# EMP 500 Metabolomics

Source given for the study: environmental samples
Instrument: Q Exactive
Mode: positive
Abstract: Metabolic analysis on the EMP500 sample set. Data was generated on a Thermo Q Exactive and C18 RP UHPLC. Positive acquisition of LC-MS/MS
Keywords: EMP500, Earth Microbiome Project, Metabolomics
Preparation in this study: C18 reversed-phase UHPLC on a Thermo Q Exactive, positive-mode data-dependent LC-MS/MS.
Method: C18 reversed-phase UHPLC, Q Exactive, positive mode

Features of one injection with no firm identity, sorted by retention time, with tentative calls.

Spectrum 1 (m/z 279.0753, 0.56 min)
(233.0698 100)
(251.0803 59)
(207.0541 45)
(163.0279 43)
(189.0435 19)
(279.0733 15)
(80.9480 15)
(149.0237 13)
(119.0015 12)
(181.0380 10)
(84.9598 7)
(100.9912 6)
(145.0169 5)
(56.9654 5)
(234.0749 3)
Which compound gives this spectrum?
Reads as metal adduct ion.

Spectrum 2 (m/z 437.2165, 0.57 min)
(437.2170 100) precursor
(243.1015 44) C15H15O3+
(217.1053 34) C6H13N6O3+
(419.2054 11) C19H27N6O5+ loss of H2O
(80.9481 5)
(242.1053 4)
(275.9487 3)
(303.9078 3)
(136.0798 3)
(149.0234 3) C8H5O3+
(75.9217 2)
Annotation?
Ion formula probably C19H29N6O6+. This scan alone may not settle the call.
Possible structures for C19H28N6O6 [M+H]+ (probability): Asp-Arg-Phe, NC(N)=NCCCC(NC(=O)C(N)CC(=O)O)C(=O)NC(Cc1ccccc1)C(=O)O (0.37); something else (0.63)

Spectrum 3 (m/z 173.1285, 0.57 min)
(100.0757 100) C5H10NO+ loss of C3H7NO
(99.0917 31) C5H11N2+ loss of C3H6O2
(117.1023 27) C5H13N2O+ loss of C3H4O
(149.9405 7)
(57.0340 3)
Identity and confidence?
[M+H]+ of C8H16N2O2; best candidate, uncertain: N-[2-(propanoylamino)ethyl]propanamide, CCC(=O)NCCNC(=O)CC.
Possible structures for C8H16N2O2 [M+H]+ (probability): N-[2-(propanoylamino)ethyl]propanamide, CCC(=O)NCCNC(=O)CC (0.52); something else (0.48)

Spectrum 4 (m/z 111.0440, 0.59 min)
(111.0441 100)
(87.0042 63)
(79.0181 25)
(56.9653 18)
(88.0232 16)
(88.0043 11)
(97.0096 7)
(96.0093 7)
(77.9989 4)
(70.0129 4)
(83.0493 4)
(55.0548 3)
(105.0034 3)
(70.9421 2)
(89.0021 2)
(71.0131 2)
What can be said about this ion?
Composition C6H7O2+; not identified further. This scan alone may not settle the call.

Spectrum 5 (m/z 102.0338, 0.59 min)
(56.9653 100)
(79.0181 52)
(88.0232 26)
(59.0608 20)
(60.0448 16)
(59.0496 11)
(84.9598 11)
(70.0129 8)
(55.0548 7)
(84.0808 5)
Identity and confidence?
No confident match or formula.

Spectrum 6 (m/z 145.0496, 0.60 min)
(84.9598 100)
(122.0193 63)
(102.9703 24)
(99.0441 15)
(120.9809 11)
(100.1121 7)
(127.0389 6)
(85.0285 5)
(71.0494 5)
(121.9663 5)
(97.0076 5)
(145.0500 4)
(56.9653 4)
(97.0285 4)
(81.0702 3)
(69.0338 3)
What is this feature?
Ion formula probably C6H9O4+. Some main peaks are unassigned, so the spectrum may be mixed.

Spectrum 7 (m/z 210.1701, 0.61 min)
(103.0390 100) C4H7O3+
(87.0442 97) C4H7O2+
(80.9481 52)
(89.0598 45) C4H9O2+
(59.0496 38) C3H7O+
(163.0971 28)
(104.0424 21)
(88.0474 20)
(107.0705 20) C4H11O3+
(148.9776 19)
(103.0755 19) C5H11O2+
(77.0600 15) C3H9O2+
(192.1017 14)
(84.9600 13)
(130.9667 12)
(164.1004 12)
(174.0551 11)
(168.0772 10)
(149.0233 10)
(90.0633 9)
(82.9451 6)
(165.1119 5) C7H17O4+ loss of C2H7N
(133.0862 5) C6H13O3+ loss of C3H11NO
(151.0391 4)
(102.9702 4)
(104.0791 4)
(78.0634 3)
(60.0531 3)
Best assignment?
Likely formula C9H20O4 ([M+NH4]+, ion C9H24NO4+).

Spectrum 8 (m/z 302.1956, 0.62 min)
(102.0914 100) C5H12NO+
(302.1958 61) precursor
(123.1169 27) C9H15+
(62.0605 7) C2H8NO+
(81.0701 7) C6H9+
(202.1074 4) C9H16NO4+
(128.1072 4) C7H14NO+
Annotation?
[M+H]+ of C15H27NO5; best candidate, uncertain: CC1(C)CC(OC(=O)CCC(=O)O)CC(C)(C)N1CCO.
Possible structures for C15H27NO5 [M+H]+ (probability): CC1(C)CC(OC(=O)CCC(=O)O)CC(C)(C)N1CCO (0.66); CC1(C)CC(O)CC(C)(C)N1CCOC(=O)CCC(=O)O (0.05); CCON1C(C)(C)CC(OC(=O)CCC(=O)O)CC1(C)C (0.04); CC(O)N1C(C)(C)CC(OC(=O)CCC(=O)O)CC1(C)C (0.03); something else (0.22)

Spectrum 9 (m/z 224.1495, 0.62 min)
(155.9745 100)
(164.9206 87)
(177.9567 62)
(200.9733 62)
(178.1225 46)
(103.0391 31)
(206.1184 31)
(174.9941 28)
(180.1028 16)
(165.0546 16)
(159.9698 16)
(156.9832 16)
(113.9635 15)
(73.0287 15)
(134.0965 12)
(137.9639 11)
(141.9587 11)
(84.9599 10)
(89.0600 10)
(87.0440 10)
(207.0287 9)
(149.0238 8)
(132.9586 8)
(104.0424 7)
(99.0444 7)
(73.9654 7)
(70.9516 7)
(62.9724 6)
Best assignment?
Reads as inorganic or metal-containing ion.

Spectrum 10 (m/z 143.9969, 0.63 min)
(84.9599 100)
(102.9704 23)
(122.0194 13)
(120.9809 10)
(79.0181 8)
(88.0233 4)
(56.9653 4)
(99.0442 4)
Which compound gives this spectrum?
Reads as inorganic or metal-containing ion.

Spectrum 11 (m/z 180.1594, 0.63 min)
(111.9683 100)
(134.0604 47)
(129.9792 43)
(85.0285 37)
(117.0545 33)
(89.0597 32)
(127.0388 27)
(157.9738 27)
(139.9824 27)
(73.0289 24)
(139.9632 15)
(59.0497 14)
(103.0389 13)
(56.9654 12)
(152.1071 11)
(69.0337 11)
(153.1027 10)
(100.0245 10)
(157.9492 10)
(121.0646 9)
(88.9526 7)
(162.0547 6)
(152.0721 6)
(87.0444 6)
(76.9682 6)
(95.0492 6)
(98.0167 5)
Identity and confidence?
Reads as inorganic or metal-containing ion. This scan alone may not settle the call.

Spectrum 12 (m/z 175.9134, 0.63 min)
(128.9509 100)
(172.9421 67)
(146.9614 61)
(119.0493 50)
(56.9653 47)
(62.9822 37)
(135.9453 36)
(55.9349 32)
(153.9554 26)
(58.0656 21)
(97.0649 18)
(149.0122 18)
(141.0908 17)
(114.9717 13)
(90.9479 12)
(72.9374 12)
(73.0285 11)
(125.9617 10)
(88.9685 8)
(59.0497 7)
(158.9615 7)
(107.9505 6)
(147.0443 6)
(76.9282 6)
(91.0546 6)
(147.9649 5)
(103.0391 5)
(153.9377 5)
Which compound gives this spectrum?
Reads as inorganic or metal-containing ion.

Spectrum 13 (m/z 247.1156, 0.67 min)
(247.1156 100) precursor
(215.0893 51) C8H16NaO5+ loss of CH4O
(124.0864 8)
(56.9653 7)
(242.9055 5)
(202.1068 5)
(161.9613 5)
(223.0490 5)
(184.0981 5)
(84.9600 5)
(101.0597 4) C5H9O2+
(179.9717 4)
(116.0019 4)
(139.0743 3)
(240.8819 3)
(118.0309 3)
(62.9823 3)
(100.9912 3)
(75.9087 3)
What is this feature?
Ion formula probably C9H20NaO6+. This scan alone may not settle the call.

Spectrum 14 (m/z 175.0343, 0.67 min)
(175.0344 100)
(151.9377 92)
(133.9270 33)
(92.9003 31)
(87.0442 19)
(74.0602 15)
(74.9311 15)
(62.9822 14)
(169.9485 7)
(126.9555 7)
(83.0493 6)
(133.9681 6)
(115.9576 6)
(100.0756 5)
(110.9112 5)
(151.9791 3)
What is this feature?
Reads as inorganic or metal-containing ion.

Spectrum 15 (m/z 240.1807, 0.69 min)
(89.0598 100) C4H9O2+
(195.1230 90) C8H19O5+ loss of C2H7N
(133.0857 37)
(84.9598 9)
(173.0666 8)
(113.9639 8)
(73.0286 8) C3H5O2+
(142.9386 7)
(217.9599 6)
(177.1124 6) C8H17O4+ loss of C2H9NO
(105.0041 5)
(90.9023 4)
(57.0829 4)
Best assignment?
[M+NH4]+ of C10H22O5; best candidate, uncertain: 3,6,9,12-Tetraoxatetradecan-1-ol, CCOCCOCCOCCOCCO. Likely class: Organooxygen compounds.
Possible structures for C10H22O5 [M+NH4]+ (probability): 3,6,9,12-Tetraoxatetradecan-1-ol, CCOCCOCCOCCOCCO (0.52); something else (0.48)
